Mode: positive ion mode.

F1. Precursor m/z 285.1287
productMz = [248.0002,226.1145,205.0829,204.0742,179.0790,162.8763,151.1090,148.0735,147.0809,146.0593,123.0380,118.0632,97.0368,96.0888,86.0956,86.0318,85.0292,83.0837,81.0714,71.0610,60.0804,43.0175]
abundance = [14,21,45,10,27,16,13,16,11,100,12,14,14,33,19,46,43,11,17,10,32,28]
By mass alone: 60.0804 C3H10N+, 43.0175 C2H3O+.

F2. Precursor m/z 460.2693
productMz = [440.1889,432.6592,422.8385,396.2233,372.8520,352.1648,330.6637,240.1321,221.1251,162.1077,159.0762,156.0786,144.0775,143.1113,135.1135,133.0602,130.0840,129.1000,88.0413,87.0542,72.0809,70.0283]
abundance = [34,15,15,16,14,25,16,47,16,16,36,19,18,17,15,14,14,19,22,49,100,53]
Tentative composition C26H38NO6+. Much of the strong signal is not assigned to this ion.

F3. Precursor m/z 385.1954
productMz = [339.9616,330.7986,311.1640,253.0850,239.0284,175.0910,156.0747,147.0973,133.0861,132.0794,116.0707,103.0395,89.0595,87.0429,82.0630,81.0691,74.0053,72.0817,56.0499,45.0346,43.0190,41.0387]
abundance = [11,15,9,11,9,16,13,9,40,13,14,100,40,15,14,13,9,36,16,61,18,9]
By mass alone: 133.0861 C6H13O3+, 116.0707 C5H10NO2+, 89.0595 C4H9O2+, 41.0387 C3H5+.

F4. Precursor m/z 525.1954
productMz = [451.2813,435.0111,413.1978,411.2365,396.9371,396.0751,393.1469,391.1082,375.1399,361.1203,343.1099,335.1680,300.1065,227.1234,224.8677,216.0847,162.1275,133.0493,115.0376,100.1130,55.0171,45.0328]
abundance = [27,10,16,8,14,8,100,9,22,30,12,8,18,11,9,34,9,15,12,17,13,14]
By mass alone: 162.1275 C11H16N+, 133.0493 C5H9O4+.

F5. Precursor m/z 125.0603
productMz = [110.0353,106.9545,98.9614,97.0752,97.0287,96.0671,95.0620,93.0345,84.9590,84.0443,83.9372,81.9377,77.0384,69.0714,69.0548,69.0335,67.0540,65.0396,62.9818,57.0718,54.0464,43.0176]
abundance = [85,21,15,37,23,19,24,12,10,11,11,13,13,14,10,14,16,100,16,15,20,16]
Precursor loses C2H4 to 97.0287, CH4O to 93.0345, C2H4O2 to 65.0396. By mass alone: 97.0287 C5H5O2+, 77.0384 C6H5+, 69.0335 C4H5O+, 67.0540 C5H7+, 43.0176 C2H3O+.

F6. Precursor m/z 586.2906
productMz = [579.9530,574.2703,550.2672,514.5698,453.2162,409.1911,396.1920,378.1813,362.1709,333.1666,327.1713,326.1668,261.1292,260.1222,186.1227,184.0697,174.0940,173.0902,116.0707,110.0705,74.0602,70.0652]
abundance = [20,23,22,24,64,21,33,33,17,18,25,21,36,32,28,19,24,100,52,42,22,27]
By mass alone: 116.0707 C5H10NO2+, 74.0602 C3H8NO+, 70.0652 C4H8N+.

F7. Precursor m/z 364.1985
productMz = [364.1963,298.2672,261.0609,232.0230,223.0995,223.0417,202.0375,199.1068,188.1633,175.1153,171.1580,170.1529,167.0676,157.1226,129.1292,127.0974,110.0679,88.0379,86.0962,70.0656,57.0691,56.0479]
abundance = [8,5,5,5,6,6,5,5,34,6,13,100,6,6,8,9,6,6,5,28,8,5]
By mass alone: 127.0974 C5H11N4+, 86.0962 C5H12N+.

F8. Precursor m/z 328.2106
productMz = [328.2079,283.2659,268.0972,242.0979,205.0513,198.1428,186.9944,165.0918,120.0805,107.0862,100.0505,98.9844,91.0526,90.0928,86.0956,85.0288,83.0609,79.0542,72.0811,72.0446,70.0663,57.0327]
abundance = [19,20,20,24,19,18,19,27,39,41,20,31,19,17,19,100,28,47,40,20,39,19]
By mass alone: 120.0805 C8H10N+, 100.0505 C3H6N3O+, 79.0542 C6H7+, 72.0811 C4H10N+, 72.0446 C3H6NO+.

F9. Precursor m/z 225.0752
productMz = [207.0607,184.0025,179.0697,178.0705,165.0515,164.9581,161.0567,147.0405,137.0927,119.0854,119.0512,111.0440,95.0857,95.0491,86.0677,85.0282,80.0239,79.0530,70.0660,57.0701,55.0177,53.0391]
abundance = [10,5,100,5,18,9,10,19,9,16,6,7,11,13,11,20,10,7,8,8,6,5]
Tentative composition C11H13O5+. Estimated probability 0.63.
Peak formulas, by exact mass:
- 53.0391 C4H5+ (C7H8O5 lost)
- 55.0177 C3H3O+ (C8H10O4 lost)
- 57.0701 C4H9+ (C7H4O5 lost)
- 85.0282 C4H5O2+ (C7H8O3 lost)
- 95.0491 C6H7O+ (C5H6O4 lost)
- 95.0857 C7H11+ (C4H2O5 lost)
- 111.0440 C6H7O2+ (C5H6O3 lost)
- 119.0854 C9H11+ (C2H2O5 lost)
- 179.0697 C10H11O3+ (CH2O2 lost)

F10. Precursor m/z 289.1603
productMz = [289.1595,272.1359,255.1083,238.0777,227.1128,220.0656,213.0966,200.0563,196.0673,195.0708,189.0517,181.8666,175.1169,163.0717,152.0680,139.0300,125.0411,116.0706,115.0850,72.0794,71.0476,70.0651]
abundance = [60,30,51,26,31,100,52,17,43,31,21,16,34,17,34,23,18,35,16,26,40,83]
By mass alone: 70.0651 C4H8N+.

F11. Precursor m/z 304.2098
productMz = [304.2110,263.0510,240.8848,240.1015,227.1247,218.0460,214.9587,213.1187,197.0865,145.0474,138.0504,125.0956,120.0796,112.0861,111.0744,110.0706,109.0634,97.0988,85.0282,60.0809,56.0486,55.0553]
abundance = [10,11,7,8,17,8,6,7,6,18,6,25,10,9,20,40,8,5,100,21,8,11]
By mass alone: 125.0956 C8H13O+, 110.0706 C5H8N3+, 85.0282 C4H5O2+, 60.0809 C3H10N+.

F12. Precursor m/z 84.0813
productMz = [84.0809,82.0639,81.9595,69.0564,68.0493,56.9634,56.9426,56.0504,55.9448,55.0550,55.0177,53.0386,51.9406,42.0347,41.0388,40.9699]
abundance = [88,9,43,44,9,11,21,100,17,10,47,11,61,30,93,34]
Precursor loses C2H4 to 56.0504, CH5N to 53.0386, C3H6 to 42.0347. By mass alone: 68.0493 C4H6N+, 53.0386 C4H5+, 41.0388 C3H5+.

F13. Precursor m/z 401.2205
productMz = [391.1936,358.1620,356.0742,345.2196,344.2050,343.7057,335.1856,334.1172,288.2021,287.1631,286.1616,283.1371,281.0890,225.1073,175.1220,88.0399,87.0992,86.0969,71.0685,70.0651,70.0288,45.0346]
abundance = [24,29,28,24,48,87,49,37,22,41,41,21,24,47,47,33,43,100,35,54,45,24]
By mass alone: 70.0651 C4H8N+, 70.0288 C3H4NO+.

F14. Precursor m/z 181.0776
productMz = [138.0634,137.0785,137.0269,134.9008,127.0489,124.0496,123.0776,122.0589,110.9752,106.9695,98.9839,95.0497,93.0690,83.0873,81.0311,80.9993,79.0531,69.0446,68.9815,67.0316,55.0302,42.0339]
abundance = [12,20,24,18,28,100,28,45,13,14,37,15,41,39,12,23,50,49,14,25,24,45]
By mass alone: 69.0446 C3H5N2+, 42.0339 C2H4N+.

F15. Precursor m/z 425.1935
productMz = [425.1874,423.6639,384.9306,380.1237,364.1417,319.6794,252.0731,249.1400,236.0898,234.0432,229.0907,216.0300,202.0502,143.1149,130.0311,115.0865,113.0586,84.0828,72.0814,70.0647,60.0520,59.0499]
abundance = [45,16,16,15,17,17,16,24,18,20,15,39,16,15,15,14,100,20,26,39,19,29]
By mass alone: 115.0865 C5H11N2O+, 70.0647 C4H8N+.

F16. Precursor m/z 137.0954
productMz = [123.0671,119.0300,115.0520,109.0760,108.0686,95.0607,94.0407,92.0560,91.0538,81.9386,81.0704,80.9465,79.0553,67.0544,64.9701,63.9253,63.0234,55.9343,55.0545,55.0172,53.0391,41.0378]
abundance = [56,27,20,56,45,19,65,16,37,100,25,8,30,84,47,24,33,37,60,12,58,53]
Precursor loses C2H6O to 91.0538. By mass alone: 109.0760 C6H9N2+, 95.0607 C5H7N2+, 91.0538 C7H7+, 67.0544 C5H7+, 55.0545 C4H7+.

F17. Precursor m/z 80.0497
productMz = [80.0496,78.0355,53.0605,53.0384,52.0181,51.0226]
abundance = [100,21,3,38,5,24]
Tentatively Pyridine, c1ccncc1 or a related isomer (C5H5N, [M+H]+). Estimated probability 0.64.
Structure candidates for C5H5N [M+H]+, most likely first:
- Pyridine, c1ccncc1 (0.35)
- 2-ethenylazete, C=CC1=CC=N1 (0.09)
- azafulvene, C=C1C=CC=N1 (0.05)
- other (0.51)
Peak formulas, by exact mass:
- 51.0226 C4H3+ (CH3N lost)
- 52.0181 C3H2N+ (C2H4 lost)
- 53.0384 C4H5+ (HCN lost)
- 80.0496 C5H6N+ precursor

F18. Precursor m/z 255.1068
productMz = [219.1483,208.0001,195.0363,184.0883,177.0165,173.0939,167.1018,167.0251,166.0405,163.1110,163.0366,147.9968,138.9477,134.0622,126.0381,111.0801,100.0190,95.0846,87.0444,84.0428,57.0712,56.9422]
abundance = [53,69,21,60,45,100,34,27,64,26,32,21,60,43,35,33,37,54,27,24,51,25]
Unknown.

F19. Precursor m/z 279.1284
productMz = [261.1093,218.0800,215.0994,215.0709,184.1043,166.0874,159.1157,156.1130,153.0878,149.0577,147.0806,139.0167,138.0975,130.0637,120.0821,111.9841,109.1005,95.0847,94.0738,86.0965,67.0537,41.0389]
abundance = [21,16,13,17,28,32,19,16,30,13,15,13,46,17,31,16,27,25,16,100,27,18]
By mass alone: 86.0965 C5H12N+, 67.0537 C5H7+, 41.0389 C3H5+.

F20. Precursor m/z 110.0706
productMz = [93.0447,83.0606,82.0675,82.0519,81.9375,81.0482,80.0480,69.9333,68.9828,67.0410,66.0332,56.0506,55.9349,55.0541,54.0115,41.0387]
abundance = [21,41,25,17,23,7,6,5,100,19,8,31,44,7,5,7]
Precursor loses NH3 to 93.0447, HCN to 83.0606. By mass alone: 93.0447 C5H5N2+, 83.0606 C4H7N2+, 55.0541 C4H7+, 41.0387 C3H5+.

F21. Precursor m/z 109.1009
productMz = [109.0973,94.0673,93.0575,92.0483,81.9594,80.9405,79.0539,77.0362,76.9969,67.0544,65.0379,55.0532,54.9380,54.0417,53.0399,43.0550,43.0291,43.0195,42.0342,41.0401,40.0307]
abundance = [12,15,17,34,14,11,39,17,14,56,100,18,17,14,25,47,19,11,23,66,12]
Tentative composition C8H13+. This spectrum alone may not be enough to confirm it.

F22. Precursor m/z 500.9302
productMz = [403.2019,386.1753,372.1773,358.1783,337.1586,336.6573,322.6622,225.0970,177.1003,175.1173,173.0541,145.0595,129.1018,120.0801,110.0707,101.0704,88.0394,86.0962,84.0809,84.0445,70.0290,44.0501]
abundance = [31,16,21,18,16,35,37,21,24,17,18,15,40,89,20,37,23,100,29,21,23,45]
By mass alone: 129.1018 C6H13N2O+, 110.0707 C5H8N3+, 101.0704 C4H9N2O+, 88.0394 C3H6NO2+, 86.0962 C5H12N+, 84.0809 C5H10N+, 84.0445 C4H6NO+, 70.0290 C3H4NO+.

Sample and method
Organism: Homo sapiens
MS platform: 6545 Q-TOF LC/MS
Project: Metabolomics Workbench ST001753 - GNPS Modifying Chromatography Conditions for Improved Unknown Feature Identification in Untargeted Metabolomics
